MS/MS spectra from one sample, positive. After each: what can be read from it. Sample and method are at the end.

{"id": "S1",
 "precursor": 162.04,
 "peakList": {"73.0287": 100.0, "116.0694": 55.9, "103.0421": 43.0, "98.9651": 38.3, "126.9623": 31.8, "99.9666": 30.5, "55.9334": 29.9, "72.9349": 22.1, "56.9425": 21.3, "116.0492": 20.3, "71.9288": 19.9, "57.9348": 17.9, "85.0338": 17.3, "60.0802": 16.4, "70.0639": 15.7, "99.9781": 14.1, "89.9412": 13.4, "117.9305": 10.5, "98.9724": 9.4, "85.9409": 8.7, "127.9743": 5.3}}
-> Fragments with one fitting formula: 73.0287 C3H5O2+. Retention 135 s.

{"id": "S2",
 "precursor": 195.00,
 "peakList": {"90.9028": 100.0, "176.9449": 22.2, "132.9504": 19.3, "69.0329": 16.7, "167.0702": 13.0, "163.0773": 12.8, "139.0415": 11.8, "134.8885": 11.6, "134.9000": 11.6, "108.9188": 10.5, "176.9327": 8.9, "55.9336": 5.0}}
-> Likely inorganic or metal-containing ion. (p = 0.80). Retention 134 s.

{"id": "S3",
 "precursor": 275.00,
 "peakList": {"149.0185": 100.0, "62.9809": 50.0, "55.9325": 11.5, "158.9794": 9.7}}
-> Likely inorganic or metal-containing ion. This scan alone may not settle the call. (p = 0.78). Retention 135 s.

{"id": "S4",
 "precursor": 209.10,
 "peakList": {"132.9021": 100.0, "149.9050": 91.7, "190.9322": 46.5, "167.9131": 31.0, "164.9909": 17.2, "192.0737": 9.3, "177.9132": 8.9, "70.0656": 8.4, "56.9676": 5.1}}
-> Likely inorganic or metal-containing ion. (p = 0.80). Retention 134 s.

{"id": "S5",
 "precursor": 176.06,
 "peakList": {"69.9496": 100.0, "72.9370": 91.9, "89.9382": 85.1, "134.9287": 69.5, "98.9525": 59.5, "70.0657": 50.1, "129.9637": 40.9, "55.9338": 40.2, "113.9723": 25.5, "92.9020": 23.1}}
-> Likely inorganic or metal-containing ion. This scan alone may not settle the call. (p = 0.78). Retention 135 s.

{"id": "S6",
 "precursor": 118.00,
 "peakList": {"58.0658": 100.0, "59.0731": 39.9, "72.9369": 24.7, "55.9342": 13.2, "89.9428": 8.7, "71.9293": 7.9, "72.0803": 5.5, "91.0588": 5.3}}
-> Likely inorganic or metal-containing ion. This scan alone may not settle the call. (p = 0.78). Retention 134 s.

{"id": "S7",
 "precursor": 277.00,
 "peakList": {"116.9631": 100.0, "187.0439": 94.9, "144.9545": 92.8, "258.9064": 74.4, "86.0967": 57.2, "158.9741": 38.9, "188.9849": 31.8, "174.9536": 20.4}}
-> Likely inorganic or metal-containing ion. This scan alone may not settle the call. (p = 0.78). Retention 134 s.

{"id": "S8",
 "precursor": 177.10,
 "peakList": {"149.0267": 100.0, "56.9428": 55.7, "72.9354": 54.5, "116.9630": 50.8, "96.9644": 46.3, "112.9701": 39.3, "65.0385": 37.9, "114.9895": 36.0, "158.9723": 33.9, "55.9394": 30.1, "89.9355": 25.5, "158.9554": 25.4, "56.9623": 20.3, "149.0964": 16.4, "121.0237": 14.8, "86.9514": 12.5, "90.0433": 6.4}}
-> Fragments with one fitting formula: 65.0385 C5H5+. The spectrum may be mixed. Retention 134 s.

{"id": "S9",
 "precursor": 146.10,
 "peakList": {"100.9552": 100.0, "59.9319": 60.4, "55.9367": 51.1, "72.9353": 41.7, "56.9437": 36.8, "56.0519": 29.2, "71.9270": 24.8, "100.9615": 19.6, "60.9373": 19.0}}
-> Likely inorganic or metal-containing ion. (p = 0.80). Retention 133 s.

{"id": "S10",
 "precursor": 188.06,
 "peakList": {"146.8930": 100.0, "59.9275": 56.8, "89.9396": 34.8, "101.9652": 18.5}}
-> Likely inorganic or metal-containing ion. This scan alone may not settle the call. (p = 0.78). Retention 135 s.

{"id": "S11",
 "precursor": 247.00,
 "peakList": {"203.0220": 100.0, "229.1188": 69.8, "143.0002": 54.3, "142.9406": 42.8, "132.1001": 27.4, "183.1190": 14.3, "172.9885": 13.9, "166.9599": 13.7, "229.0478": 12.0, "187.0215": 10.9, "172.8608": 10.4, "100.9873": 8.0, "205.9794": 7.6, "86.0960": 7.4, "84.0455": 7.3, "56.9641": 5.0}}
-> Likely inorganic or metal-containing ion. This scan alone may not settle the call. (p = 0.78). Retention 134 s.

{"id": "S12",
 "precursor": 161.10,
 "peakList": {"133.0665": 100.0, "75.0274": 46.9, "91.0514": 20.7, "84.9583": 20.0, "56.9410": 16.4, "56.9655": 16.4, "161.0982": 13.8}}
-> Likely inorganic or metal-containing ion. This scan alone may not settle the call. (p = 0.78). Retention 133 s.

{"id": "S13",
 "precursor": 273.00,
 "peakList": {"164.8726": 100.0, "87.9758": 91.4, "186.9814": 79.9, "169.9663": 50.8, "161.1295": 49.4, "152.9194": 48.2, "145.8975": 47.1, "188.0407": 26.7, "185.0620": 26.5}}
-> Likely inorganic or metal-containing ion. This scan alone may not settle the call. (p = 0.78). Retention 135 s.

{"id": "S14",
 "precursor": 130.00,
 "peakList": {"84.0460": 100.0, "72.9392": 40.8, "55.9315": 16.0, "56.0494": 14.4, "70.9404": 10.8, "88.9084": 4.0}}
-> Likely inorganic or metal-containing ion. This scan alone may not settle the call. (p = 0.78). Retention 134 s.

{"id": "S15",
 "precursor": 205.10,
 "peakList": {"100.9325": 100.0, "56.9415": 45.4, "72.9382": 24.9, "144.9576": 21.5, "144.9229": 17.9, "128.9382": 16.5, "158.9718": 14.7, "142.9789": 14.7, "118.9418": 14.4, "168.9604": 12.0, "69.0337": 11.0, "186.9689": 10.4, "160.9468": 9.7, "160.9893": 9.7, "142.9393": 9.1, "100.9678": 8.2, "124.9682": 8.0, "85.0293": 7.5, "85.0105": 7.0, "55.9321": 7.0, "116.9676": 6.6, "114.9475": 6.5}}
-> Likely inorganic or metal-containing ion. (p = 0.80). Retention 134 s.

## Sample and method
Organism or sample type: Mus musculus
Acquired on: ABI Sciex 5600 TripleTOF
Preparation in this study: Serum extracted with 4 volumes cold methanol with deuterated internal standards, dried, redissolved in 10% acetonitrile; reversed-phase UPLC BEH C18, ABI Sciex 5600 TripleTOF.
Material: serum
Genotype: Ahr knockout (Ahr-/-)
Treatment: none (chow diet)
Run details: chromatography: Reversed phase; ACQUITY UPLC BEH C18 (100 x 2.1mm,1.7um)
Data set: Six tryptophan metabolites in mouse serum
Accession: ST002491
